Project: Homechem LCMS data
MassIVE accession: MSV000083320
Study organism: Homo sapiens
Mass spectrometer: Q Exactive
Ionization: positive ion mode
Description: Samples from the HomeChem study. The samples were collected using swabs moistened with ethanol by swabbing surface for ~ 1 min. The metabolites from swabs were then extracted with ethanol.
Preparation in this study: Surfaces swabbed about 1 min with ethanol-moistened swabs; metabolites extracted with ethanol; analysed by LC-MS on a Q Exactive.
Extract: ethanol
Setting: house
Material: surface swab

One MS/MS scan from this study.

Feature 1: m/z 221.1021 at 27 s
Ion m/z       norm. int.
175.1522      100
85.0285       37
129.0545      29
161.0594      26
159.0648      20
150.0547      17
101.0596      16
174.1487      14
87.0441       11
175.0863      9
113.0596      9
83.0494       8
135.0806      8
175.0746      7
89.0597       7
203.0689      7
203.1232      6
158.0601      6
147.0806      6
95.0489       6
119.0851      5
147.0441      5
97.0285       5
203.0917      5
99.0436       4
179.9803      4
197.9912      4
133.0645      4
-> Best ion formula, uncertain: C9H17O6+. This spectrum alone may not be enough to confirm it.
